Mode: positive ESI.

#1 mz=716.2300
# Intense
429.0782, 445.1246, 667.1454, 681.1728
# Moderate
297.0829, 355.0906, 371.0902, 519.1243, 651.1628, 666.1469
Reads as siloxane background ion. A better scan would help confirm this. (p = 0.93). Observed at 901 s.

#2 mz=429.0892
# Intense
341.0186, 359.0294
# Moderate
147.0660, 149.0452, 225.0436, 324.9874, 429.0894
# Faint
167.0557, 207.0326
Reads as siloxane background ion. (p = 0.95). Observed at 908 s.

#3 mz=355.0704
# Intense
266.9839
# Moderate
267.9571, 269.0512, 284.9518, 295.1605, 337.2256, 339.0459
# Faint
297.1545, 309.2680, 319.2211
Reads as siloxane background ion. A better scan would help confirm this. (p = 0.93). Observed at 909 s.

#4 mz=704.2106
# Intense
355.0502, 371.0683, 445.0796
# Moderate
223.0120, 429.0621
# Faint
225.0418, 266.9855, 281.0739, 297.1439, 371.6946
Reads as siloxane background ion. A better scan would help confirm this. (p = 0.93). Observed at 913 s.

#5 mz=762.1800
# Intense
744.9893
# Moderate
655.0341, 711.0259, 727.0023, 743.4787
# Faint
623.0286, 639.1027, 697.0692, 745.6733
Reads as siloxane background ion. A better scan would help confirm this. (p = 0.93). Observed at 918 s.

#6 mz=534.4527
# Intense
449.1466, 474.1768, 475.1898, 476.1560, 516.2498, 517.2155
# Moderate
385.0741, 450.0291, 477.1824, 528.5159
Best ion formula, uncertain: C33H60NO4+. A better scan would help confirm this. Observed at 920 s.

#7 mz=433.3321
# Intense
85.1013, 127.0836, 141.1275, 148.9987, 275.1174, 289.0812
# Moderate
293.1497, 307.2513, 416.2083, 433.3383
Best ion formula, uncertain: C27H45O4+. A better scan would help confirm this. Much of the strong signal is not assigned to this ion. Observed at 921 s.

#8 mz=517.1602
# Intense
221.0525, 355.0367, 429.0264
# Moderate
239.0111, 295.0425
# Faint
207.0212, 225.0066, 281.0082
Reads as siloxane background ion. A better scan would help confirm this. (p = 0.93). Observed at 923 s.

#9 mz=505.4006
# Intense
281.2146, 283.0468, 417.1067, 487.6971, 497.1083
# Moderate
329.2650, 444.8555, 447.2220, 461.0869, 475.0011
Best ion formula, uncertain: C30H53N2O4+. A better scan would help confirm this. Much of the strong signal is not assigned to this ion. Observed at 928 s.

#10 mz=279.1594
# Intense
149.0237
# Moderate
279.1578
Ion C16H23O4+, likely [M+H]+ of C16H22O4; structure open. Likely class: Benzene and substituted derivatives. (p = 0.85). Observed at 928 s.
Ranked candidates for C16H22O4 [M+H]+: 15% Diisobutyl phthalate, CC(C)COC(=O)c1ccccc1C(=O)OCC(C)C; 7% Dibutyl phthalate, CCCCOC(=O)c1ccccc1C(=O)OCCCC; 6% Octyl hydrogen phthalate, CCCCCCCCOC(=O)c1ccccc1C(=O)O; 72% none of these
Assigned peaks: 149.0237 = C8H5O3+; 279.1578 = C16H23O4+ precursor

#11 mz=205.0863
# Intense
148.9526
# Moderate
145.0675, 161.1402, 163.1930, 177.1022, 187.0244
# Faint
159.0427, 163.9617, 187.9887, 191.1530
Best ion formula, uncertain: C12H13O3+. A better scan would help confirm this. Much of the strong signal is not assigned to this ion. Observed at 931 s.

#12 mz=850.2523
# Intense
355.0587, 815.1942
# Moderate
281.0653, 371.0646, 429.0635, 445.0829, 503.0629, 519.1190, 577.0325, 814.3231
Reads as siloxane background ion. A better scan would help confirm this. (p = 0.93). Observed at 935 s.

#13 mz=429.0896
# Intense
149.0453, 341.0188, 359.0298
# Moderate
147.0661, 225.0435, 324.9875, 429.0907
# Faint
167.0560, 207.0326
Reads as siloxane background ion. (p = 0.95). Observed at 942 s.

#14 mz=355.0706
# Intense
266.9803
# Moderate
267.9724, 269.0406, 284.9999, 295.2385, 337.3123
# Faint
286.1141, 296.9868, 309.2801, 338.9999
Reads as siloxane background ion. A better scan would help confirm this. (p = 0.93). Observed at 950 s.

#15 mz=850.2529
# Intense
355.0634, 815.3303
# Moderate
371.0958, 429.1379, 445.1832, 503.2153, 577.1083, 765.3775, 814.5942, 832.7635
Reads as siloxane background ion. A better scan would help confirm this. (p = 0.93). Observed at 960 s.

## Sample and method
Instrument: LTQ Velos ETD
Run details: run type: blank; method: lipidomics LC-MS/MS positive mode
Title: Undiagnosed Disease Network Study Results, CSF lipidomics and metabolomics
